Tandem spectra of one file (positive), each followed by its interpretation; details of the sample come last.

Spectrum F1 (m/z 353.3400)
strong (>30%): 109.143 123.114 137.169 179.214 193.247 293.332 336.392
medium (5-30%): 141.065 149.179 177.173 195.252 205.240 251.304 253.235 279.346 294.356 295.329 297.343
The ion is C23H45O2+. A better scan would help confirm this. Much of the strong signal is not assigned to this ion. It comes off at 27.0 min.

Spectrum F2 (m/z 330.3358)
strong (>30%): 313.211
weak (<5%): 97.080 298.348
The ion is C20H44NO2+. Much of the strong signal is not assigned to this ion. It comes off at 27.0 min.

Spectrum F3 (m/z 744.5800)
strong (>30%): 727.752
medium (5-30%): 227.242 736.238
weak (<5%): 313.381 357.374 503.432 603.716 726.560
Ion formula probably C38H82NO12+. A better scan would help confirm this. Much of the strong signal is not assigned to this ion. It comes off at 27.1 min.

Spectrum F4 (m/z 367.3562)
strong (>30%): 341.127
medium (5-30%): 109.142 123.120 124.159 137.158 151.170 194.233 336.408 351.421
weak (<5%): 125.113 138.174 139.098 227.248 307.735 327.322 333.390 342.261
Ion formula probably C24H47O2+. Much of the strong signal is not assigned to this ion. It comes off at 27.1 min.

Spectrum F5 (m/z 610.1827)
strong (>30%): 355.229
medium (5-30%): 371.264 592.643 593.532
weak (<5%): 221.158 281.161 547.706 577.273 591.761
Likely siloxane background ion. A better scan would help confirm this. It comes off at 27.2 min.

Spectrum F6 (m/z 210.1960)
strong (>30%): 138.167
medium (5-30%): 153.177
The ion is C12H24N3+. A better scan would help confirm this. Much of the strong signal is not assigned to this ion. It comes off at 27.2 min.

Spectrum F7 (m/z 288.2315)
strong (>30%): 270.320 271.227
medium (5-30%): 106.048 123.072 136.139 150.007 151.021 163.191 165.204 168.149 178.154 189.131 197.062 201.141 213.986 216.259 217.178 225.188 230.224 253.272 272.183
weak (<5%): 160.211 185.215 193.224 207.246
Ion formula probably C19H30NO+. A better scan would help confirm this. It comes off at 27.2 min.

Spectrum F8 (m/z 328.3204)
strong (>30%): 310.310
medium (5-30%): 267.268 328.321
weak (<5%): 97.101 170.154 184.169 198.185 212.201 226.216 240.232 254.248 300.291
[M+H]+ of C20H41NO2; a weak lead is NAE 18:0, CCCCCCCCCCCCCCCCCC(=O)NCCO or something close to it. It comes off at 27.3 min.
Possible structures for C20H41NO2 [M+H]+ (probability): NAE 18:0, CCCCCCCCCCCCCCCCCC(=O)NCCO 35% | N-(hydroxymethyl)-N-methyloctadecanamide, CCCCCCCCCCCCCCCCCC(=O)N(C)CO 7% | none of these 58%
Assigned peaks: 267.268 C18H35O+ | 310.310 C20H40NO+ | 328.321 precursor

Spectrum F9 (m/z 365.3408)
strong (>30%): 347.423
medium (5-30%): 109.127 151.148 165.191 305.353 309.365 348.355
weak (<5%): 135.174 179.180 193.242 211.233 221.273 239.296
The ion is C24H45O2+. A better scan would help confirm this. Much of the strong signal is not assigned to this ion. It comes off at 27.4 min.

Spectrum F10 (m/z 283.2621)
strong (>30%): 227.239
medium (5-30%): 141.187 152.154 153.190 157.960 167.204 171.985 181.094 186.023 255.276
Ion formula probably C18H35O2+. Much of the strong signal is not assigned to this ion. It comes off at 27.4 min.

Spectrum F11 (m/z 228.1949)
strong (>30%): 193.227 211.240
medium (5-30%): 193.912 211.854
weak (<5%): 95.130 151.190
The ion is C13H26NO2+. A better scan would help confirm this. Much of the strong signal is not assigned to this ion. It comes off at 27.4 min.

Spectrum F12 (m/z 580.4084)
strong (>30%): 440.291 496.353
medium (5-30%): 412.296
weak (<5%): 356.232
Ion formula probably C35H54N3O4+. It comes off at 27.4 min.
Assigned peaks: 412.296 C25H38N3O2+ | 440.291 C26H38N3O3+ | 496.353 C30H46N3O3+

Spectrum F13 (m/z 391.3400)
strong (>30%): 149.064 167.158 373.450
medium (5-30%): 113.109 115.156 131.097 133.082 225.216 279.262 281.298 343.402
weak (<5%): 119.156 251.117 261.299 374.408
The ion is C22H47O5+. A better scan would help confirm this. Much of the strong signal is not assigned to this ion. It comes off at 27.4 min.

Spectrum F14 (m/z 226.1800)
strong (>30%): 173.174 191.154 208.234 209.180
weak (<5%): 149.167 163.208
The ion is C13H24NO2+. A better scan would help confirm this. Much of the strong signal is not assigned to this ion. It comes off at 27.5 min.

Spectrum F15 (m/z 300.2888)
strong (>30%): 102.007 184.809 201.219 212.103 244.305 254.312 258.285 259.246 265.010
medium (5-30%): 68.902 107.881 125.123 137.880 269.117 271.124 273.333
The ion is C18H38NO2+. Much of the strong signal is not assigned to this ion. It comes off at 27.6 min.

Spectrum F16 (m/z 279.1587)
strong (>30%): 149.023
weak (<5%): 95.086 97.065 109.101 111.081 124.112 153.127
[M+H]+ of C16H22O4; a weak lead is Dibutyl phthalate, CCCCOC(=O)c1ccccc1C(=O)OCCCC or something close to it. Class: Benzene and substituted derivatives. It comes off at 27.6 min.
Possible structures for C16H22O4 [M+H]+ (probability): Dibutyl phthalate, CCCCOC(=O)c1ccccc1C(=O)OCCCC 50% | Diisobutyl phthalate, CC(C)COC(=O)c1ccccc1C(=O)OCC(C)C 7% | MEHP, CCCCC(CC)COC(=O)c1ccccc1C(=O)O 5% | none of these 38%
Assigned peaks: 111.081 C7H11O+ | 149.023 C8H5O3+

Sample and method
Species: Homo sapiens
Mass spectrometer: LTQ Orbitrap Velos
Preparation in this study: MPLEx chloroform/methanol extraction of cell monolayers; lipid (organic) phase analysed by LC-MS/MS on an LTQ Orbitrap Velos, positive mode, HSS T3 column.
Study design: Lipidomics of primary human airway epithelial cells infected with icMERS-CoV or mock-infected, sampled over a 0-48 h time course. The study asks how the host lipid profile changes during coronavirus infection.
Method: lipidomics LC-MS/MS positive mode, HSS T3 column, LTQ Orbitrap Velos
Treatment: mock infection
Time: 0 h
Material: primary human airway epithelial cells
Dataset: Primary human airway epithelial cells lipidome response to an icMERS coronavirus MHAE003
